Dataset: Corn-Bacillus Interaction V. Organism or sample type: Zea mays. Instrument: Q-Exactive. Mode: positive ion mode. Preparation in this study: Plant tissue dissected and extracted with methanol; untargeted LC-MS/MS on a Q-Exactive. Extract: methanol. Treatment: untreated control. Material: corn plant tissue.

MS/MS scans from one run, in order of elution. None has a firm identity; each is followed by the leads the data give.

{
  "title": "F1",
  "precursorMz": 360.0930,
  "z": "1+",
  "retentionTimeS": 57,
  "peaks": [[180.0292, 999, "C8H6NO4+"], [152.0343, 459, "C7H6NO3+"], [198.0397, 110, "C8H8NO5+"], [181.0326, 110], [96.0444, 62, "C5H6NO+"], [85.0285, 60, "C4H5O2+"], [127.0390, 53, "C6H7O3+"], [153.0378, 43], [164.0364, 36], [124.0394, 32], [108.0453, 27], [81.0337, 27], [163.0390, 25], [145.0511, 23], [109.0297, 23], [260.1166, 18], [199.0457, 18], [182.0474, 17]]
}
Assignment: [M+H]+ of C14H17NO10; a weak lead is TRIBOA-glucoside, O=C1C(OC2OC(CO)C(O)C(O)C2O)Oc2cc(O)ccc2N1O or something close to it.
Ranked candidates for C14H17NO10 [M+H]+: TRIBOA-glucoside, O=C1C(OC2OC(CO)C(O)C(O)C2O)Oc2cc(O)ccc2N1O (54%) | none of these (46%)

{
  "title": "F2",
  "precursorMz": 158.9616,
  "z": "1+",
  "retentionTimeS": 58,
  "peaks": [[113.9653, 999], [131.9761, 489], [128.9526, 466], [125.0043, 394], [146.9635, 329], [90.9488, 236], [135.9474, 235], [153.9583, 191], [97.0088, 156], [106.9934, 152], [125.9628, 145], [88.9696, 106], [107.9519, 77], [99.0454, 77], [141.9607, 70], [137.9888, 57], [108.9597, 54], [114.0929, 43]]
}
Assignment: Reads as inorganic or metal-containing ion.

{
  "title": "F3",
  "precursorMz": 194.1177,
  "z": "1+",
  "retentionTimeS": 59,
  "peaks": [[194.1176, 999, "C11H16NO2+ (precursor)"], [135.0441, 531, "C8H7O2+"], [166.0500, 177], [178.0498, 86], [150.0551, 67, "C8H8NO2+"], [136.0476, 53], [177.0544, 50], [172.9525, 41], [107.0491, 38, "C7H7O+"], [145.0283, 33], [113.9636, 31], [170.9731, 30], [89.0599, 27], [109.9589, 26], [110.0601, 25, "C6H8NO+"], [149.9613, 24], [167.0536, 19], [141.9701, 19]]
}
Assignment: Ion C11H16NO2+, likely [M+H]+ of C11H15NO2; structure open.

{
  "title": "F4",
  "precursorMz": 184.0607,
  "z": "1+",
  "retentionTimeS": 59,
  "peaks": [[126.0550, 999, "C6H8NO2+"], [152.0343, 585, "C7H6NO3+"], [184.0605, 471, "C8H10NO4+ (precursor)"], [84.9598, 444], [143.9968, 121], [113.9637, 118], [102.9703, 109], [108.0443, 76, "C6H6NO+"], [127.0585, 76], [131.9743, 56], [153.0378, 56], [162.0075, 55], [120.9809, 47], [93.0209, 35], [125.9864, 35], [170.0446, 33], [159.9692, 30], [117.9797, 29]]
}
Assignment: Ion C8H10NO4+, likely [M+H]+ of C8H9NO4; structure open.

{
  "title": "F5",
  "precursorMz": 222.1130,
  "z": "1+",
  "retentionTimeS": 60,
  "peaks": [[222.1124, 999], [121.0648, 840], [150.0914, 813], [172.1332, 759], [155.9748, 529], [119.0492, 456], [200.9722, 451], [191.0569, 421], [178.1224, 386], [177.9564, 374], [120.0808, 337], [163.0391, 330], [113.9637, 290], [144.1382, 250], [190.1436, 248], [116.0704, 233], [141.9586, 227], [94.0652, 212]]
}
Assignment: Ion C12H16NO3+, likely [M+H]+ of C12H15NO3; structure open.

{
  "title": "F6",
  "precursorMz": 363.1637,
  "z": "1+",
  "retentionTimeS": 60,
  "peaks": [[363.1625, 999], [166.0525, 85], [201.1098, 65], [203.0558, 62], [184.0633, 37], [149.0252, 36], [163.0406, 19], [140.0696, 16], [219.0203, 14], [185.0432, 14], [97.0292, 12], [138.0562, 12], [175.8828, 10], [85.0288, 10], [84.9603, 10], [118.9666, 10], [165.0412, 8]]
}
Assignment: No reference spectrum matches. Formula: undetermined. Neutral losses: C6H10O5 to 201.1098. Small ions: 97.0292 C5H5O2+, 85.0288 C4H5O2+.

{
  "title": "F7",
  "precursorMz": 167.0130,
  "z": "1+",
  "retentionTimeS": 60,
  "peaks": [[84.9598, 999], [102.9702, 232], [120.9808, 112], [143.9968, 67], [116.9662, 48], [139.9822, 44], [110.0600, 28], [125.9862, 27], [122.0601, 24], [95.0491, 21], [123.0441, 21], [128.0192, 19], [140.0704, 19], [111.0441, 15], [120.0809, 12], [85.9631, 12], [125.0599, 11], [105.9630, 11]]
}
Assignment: Reads as inorganic or metal-containing ion.

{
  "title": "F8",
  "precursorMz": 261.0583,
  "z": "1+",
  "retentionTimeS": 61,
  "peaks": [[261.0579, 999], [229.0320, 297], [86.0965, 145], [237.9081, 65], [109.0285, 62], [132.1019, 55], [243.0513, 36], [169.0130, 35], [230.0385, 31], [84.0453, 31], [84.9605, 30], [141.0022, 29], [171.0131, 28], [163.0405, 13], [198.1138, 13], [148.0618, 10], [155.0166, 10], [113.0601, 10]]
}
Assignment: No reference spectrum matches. Formula: undetermined. Neutral losses: CH4O to 229.0320. Small ions: 109.0285 C6H5O2+.
